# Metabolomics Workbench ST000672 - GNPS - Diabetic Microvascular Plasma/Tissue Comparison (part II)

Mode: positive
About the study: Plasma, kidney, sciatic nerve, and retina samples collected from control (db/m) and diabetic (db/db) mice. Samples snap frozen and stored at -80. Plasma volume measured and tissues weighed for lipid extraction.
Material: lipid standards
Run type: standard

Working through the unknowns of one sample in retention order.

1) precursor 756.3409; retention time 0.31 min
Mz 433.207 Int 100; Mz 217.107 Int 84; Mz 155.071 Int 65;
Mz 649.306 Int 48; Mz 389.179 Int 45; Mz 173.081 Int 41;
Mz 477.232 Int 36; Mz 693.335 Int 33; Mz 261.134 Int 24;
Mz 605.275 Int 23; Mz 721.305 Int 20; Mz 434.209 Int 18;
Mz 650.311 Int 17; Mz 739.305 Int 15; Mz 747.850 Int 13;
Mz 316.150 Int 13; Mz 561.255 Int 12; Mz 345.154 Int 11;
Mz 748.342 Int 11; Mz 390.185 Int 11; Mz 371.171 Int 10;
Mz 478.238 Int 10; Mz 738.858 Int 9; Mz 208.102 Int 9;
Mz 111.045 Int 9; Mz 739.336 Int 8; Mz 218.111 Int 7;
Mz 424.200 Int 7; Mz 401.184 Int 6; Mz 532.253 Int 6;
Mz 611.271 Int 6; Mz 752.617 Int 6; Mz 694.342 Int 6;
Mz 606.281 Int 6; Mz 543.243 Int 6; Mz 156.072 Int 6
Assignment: Losses from the precursor: H2O + NH3 to 721.305. Candidate ion formulas, none certain: C36H54NO16+ 0.12. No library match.

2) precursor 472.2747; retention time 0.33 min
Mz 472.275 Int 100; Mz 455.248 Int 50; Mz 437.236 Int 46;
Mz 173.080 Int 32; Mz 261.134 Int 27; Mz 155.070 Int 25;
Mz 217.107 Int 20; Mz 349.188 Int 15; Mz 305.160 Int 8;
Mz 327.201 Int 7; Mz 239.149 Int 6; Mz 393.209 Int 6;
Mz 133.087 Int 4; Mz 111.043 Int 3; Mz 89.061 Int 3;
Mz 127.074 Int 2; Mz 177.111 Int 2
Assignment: Losses from the precursor: NH3 to 455.248, H2O + NH3 to 437.236. Small ions: 89.061 C4H9O2+. Formula: undetermined. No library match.

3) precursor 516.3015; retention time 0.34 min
Mz 516.302 Int 100 (precursor); Mz 499.275 Int 33 (C22H43O12+); Mz 481.264 Int 28 (C22H41O11+);
Mz 261.133 Int 21 (C12H21O6+); Mz 173.081 Int 17 (C8H13O4+); Mz 155.070 Int 14 (C8H11O3+);
Mz 217.107 Int 12 (C10H17O5+); Mz 393.213 Int 11; Mz 305.160 Int 7;
Mz 371.230 Int 5 (C16H35O9+); Mz 437.240 Int 5 (C20H37O10+); Mz 349.185 Int 4;
Mz 283.175 Int 4 (C12H27O7+); Mz 133.086 Int 3 (C6H13O3+); Mz 89.060 Int 2 (C4H9O2+);
Mz 111.045 Int 2 (C6H7O2+); Mz 177.112 Int 2 (C8H17O4+); Mz 456.253 Int 1;
Mz 283.130 Int 1; Mz 508.256 Int 1; Mz 477.227 Int 1;
Mz 221.090 Int 1
Assignment: Ion formula probably C22H46NO12+. This ion alone may not settle the call.

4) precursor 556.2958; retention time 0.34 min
Mz 433.207 Int 100; Mz 556.295 Int 80 (precursor); Mz 539.269 Int 65 (C24H43O13+);
Mz 217.107 Int 49 (C10H17O5+); Mz 155.070 Int 26 (C8H11O3+); Mz 477.232 Int 22 (C22H37O11+);
Mz 261.133 Int 22 (C12H21O6+); Mz 173.081 Int 17 (C8H13O4+); Mz 323.171 Int 15 (C14H27O8+);
Mz 389.179 Int 14; Mz 521.257 Int 11 (C24H41O12+); Mz 305.161 Int 3;
Mz 111.044 Int 3
Assignment: C24H46NO13+; most likely C24H42O13 as [M+NH4]+. No structure assigned.
Possible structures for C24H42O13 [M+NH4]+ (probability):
13% O=C(CCCCC(=O)OCCOCCOC(=O)CCCCC(=O)OCCOCCO)OCCOCCO (in silico)
87% none of these

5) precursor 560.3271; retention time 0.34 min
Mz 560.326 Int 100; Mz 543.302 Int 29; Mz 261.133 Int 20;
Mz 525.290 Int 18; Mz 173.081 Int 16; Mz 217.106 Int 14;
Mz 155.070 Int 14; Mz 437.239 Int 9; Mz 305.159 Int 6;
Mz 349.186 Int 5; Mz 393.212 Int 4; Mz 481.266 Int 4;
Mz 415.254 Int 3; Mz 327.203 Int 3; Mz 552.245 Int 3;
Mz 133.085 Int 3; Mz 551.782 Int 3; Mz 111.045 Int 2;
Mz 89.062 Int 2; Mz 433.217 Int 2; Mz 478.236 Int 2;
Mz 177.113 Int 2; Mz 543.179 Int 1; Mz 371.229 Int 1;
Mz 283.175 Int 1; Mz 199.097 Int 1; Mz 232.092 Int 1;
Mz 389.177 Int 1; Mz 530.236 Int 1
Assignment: Losses from the precursor: NH3 to 543.302, H2O + NH3 to 525.290. Formula: undetermined. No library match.

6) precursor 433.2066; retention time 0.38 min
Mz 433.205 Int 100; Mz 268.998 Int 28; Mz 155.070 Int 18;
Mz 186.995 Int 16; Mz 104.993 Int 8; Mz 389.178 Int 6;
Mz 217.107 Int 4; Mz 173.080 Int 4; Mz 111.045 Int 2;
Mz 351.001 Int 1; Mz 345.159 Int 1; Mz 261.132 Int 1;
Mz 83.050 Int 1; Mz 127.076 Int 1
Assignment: The ion is C20H33O10+. This ion alone may not settle the call.

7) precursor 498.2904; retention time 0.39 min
Mz 498.290 Int 100 (precursor); Mz 481.264 Int 24 (C22H41O11+); Mz 261.132 Int 13 (C12H21O6+);
Mz 155.070 Int 11 (C8H11O3+); Mz 173.081 Int 11 (C8H13O4+); Mz 217.107 Int 7 (C10H17O5+);
Mz 305.159 Int 6 (C14H25O7+); Mz 393.210 Int 4 (C18H33O9+); Mz 349.186 Int 3 (C16H29O8+);
Mz 437.241 Int 3 (C20H37O10+); Mz 111.044 Int 1 (C6H7O2+); Mz 133.085 Int 1 (C6H13O3+);
Mz 89.061 Int 1; Mz 199.096 Int 1
Assignment: C22H44NO11+; most likely C22H40O11 as [M+NH4]+. No structure assigned.
Possible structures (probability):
13% O=C1CCCCC(=O)OCCOCCOCCOCCOCCOCCOCCOCCO1 as [M+NH4]+ (in silico)
3% NCCOCCOCCOCCOCCOCCOCCOCCOC(=O)CCCCC(=O)O as [M+H]+
84% none of these

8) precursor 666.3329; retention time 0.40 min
Mz 649.304 Int 100 (C30H49O15+); Mz 666.331 Int 55 (precursor); Mz 605.279 Int 11 (C28H45O14+);
Mz 155.071 Int 8 (C8H11O3+); Mz 217.107 Int 7 (C10H17O5+); Mz 433.207 Int 4;
Mz 389.181 Int 4; Mz 173.081 Int 3
Assignment: C30H52NO15+; most likely C30H48O15 as [M+NH4]+. No structure assigned.
Possible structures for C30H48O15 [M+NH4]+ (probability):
20% O=C1CCCCC(=O)OCCOCCOC(=O)CCCCC(=O)OCCOCCOC(=O)CCCCC(=O)OCCOCCO1 (in silico)
80% none of these

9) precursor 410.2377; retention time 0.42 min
Mz 410.239 Int 100 (precursor); Mz 393.212 Int 50 (C18H33O9+); Mz 155.070 Int 22 (C8H11O3+);
Mz 173.080 Int 19 (C8H13O4+); Mz 261.133 Int 17 (C12H21O6+); Mz 217.107 Int 14 (C10H17O5+);
Mz 305.160 Int 11 (C14H25O7+); Mz 349.186 Int 4 (C16H29O8+); Mz 111.045 Int 3 (C6H7O2+);
Mz 137.061 Int 2
Assignment: C18H36NO9+; most likely C18H32O9 as [M+NH4]+. No structure assigned.
Possible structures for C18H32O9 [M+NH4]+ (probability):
12% O=C1CCCCC(=O)OCCOCCOCCOCCOCCOCCO1 (in silico)
88% none of these

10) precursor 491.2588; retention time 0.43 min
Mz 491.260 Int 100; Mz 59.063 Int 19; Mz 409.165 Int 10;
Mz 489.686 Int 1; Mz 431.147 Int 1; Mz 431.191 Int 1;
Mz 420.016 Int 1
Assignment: The ion is C22H39N2O10+. This ion alone may not settle the call.

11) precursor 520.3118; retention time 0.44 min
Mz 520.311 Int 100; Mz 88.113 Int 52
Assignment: Small ions: 88.113 C5H14N+. Candidate ion formulas, none certain: C25H46NO10+ 0.22. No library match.

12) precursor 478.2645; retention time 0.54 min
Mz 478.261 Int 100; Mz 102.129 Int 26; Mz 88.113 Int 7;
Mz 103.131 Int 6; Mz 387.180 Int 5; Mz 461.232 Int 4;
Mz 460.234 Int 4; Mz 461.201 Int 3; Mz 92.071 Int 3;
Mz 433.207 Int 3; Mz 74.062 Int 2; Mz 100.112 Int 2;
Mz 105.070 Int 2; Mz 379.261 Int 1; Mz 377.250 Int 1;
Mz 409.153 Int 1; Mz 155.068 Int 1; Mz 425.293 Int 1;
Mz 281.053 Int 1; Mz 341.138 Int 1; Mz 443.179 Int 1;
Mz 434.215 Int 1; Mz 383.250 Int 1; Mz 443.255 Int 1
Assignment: Losses from the precursor: C2H7N to 433.207. Small ions: 102.129 C6H16N+, 100.112 C6H14N+, 92.071 C3H10NO2+, 88.113 C5H14N+, 74.062 C3H8NO+. Formula: undetermined. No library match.

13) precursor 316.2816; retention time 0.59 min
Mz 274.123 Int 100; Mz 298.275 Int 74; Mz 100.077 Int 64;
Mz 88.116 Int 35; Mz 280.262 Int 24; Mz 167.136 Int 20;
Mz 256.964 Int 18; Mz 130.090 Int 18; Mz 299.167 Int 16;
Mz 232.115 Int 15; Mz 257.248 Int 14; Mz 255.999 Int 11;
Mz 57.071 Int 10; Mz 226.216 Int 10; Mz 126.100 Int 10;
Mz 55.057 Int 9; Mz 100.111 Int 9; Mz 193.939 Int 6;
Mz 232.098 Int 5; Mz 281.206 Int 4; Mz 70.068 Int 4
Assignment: Ion formula probably C18H38NO3+. A better scan would help confirm this.

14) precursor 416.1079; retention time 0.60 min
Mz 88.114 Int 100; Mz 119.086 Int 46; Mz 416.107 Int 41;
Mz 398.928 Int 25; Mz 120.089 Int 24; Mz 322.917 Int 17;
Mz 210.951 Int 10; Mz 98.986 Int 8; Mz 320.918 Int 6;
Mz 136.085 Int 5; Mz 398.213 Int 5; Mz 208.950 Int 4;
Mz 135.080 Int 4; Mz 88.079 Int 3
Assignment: Small ions: 119.086 C9H11+, 88.114 C5H14N+. Formula: undetermined. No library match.

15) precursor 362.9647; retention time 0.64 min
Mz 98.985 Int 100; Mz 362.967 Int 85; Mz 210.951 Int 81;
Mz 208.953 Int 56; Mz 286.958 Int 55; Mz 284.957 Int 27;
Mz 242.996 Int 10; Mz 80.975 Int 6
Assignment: Likely inorganic or metal-containing ion.

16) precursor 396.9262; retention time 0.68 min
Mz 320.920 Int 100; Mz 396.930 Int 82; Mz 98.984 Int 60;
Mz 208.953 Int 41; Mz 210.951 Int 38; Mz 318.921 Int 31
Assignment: Likely inorganic or metal-containing ion.
